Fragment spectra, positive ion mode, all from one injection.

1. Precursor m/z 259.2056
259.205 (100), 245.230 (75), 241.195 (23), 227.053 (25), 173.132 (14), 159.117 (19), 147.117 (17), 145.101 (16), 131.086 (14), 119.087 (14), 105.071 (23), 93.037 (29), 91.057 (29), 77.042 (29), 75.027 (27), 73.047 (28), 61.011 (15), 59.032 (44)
Ion formula C18H27O+; adduct and structure open. The spectrum may be mixed. RT 475 s. CE 40.

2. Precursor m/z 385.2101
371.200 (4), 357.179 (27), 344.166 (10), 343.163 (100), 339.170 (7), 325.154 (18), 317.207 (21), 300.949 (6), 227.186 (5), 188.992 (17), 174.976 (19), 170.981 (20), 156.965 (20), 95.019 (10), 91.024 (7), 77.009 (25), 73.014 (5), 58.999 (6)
Precursor loses C2H4 to 357.179, C3H6 to 343.163. RT 477 s. CE 40.

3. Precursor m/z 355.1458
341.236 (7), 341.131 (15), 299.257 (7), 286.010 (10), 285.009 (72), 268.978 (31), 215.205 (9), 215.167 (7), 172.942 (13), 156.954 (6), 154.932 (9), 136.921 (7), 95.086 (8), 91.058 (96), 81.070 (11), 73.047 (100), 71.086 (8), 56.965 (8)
Reads as siloxane background ion. The spectrum may be mixed. RT 477 s. CE 40.

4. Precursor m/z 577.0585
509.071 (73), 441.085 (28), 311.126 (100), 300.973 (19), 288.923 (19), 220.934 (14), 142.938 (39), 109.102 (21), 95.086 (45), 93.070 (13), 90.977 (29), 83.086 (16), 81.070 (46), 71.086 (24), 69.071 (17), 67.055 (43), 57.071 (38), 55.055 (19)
Small ions: 109.102 C8H13+, 95.086 C7H11+, 93.070 C7H9+, 83.086 C6H11+, 81.070 C6H9+, 71.086 C5H11+, 69.071 C5H9+, 67.055 C5H7+, 57.071 C4H9+, 55.055 C4H7+. The spectrum may be mixed. RT 478 s. CE 40.

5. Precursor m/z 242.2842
242.284 (100, C16H36N+ precursor), 229.074 (1), 213.749 (11), 211.059 (1), 210.117 (1), 173.133 (1), 159.117 (1), 145.102 (1), 131.086 (1), 106.951 (1), 93.037 (2), 85.102 (10, C6H13+), 81.070 (1), 76.026 (1), 75.027 (2), 72.090 (1), 71.086 (15, C5H11+), 57.071 (29, C4H9+)
Ion formula C16H36N+; adduct and structure open. Likely class: Organonitrogen compounds. This scan alone may not settle the call. RT 479 s. CE 40.

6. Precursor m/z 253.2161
253.216 (43, C16H29O2+ precursor), 235.206 (41, C16H27O+), 217.195 (33, C16H25+), 213.894 (100), 207.210 (32, C15H27+), 206.929 (20), 123.117 (25, C9H15+), 109.101 (55, C8H13+), 97.101 (19, C7H13+), 95.086 (95, C7H11+), 90.977 (27), 83.086 (27, C6H11+), 81.070 (80, C6H9+), 71.086 (17, C5H11+), 69.071 (41, C5H9+), 67.055 (44, C5H7+), 57.071 (24, C4H9+), 55.055 (19, C4H7+)
Ion formula C16H29O2+; adduct and structure open. RT 480 s. CE 40.

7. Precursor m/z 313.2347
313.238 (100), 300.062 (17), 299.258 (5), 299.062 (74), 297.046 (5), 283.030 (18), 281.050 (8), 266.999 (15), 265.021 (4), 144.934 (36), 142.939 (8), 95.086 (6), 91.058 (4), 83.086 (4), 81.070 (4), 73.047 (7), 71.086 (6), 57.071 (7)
Small ions: 95.086 C7H11+, 83.086 C6H11+, 81.070 C6H9+, 71.086 C5H11+, 57.071 C4H9+. The spectrum may be mixed. RT 480 s. CE 40.

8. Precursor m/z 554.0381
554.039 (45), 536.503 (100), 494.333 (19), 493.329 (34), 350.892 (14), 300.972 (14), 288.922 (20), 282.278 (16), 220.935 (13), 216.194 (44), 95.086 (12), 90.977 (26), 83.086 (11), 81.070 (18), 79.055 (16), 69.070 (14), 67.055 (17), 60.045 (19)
Small ions: 95.086 C7H11+, 83.086 C6H11+, 81.070 C6H9+, 79.055 C6H7+, 69.070 C5H9+, 67.055 C5H7+, 60.045 C2H6NO+. The spectrum may be mixed. RT 481 s. CE 40.

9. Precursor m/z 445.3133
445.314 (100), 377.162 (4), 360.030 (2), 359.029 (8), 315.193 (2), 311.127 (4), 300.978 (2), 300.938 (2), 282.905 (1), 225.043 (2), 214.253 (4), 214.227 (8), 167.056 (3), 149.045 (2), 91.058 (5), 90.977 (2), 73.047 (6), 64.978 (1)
Reads as siloxane background ion. RT 481 s. CE 40.

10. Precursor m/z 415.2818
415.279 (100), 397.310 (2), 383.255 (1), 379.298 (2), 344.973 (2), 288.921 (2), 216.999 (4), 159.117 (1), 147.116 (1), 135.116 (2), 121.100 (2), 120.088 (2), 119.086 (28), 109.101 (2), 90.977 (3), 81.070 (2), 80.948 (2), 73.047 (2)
Small ions: 159.117 C12H15+, 119.086 C9H11+, 81.070 C6H9+. RT 483 s. CE 40.

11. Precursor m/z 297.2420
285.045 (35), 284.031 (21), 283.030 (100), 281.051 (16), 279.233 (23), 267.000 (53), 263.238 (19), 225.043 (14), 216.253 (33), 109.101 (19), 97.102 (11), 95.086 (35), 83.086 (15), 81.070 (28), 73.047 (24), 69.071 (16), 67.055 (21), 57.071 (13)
Ion formula C18H33O3+; adduct and structure open. This scan alone may not settle the call. The spectrum may be mixed. RT 483 s. CE 40.

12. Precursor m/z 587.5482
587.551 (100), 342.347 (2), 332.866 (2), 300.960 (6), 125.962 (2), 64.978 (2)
Reads as inorganic or metal-containing ion. RT 483 s. CE 40.

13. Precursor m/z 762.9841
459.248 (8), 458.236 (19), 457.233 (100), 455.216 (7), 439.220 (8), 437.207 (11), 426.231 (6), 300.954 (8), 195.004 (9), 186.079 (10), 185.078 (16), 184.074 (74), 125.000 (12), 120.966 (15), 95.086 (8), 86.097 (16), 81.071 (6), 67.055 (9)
Small ions: 95.086 C7H11+, 86.097 C5H12N+, 81.071 C6H9+, 67.055 C5H7+. The spectrum may be mixed. RT 484 s. CE 40.

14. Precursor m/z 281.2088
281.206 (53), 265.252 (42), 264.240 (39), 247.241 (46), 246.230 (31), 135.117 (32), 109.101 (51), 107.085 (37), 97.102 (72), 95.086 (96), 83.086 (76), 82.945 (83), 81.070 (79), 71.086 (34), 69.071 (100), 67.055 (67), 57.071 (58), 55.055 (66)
Small ions: 97.102 C7H13+, 83.086 C6H11+, 81.070 C6H9+, 71.086 C5H11+, 69.071 C5H9+, 67.055 C5H7+, 55.055 C4H7+. The spectrum may be mixed. RT 485 s. CE 40.

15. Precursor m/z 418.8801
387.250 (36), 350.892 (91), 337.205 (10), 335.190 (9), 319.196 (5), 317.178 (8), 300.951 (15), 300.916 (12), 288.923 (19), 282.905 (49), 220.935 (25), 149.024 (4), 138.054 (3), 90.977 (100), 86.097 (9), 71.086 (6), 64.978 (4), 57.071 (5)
Reads as inorganic or metal-containing ion. The spectrum may be mixed. RT 485 s. CE 40.

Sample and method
Sample origin: Triticum aestivum
Acquired on: Thermo Q Exactive HF-X Orbitrap
Strain: Zhoumai 22
Material: grain
Method: positive polarity, C18
Extract: 80% methanol
Sample: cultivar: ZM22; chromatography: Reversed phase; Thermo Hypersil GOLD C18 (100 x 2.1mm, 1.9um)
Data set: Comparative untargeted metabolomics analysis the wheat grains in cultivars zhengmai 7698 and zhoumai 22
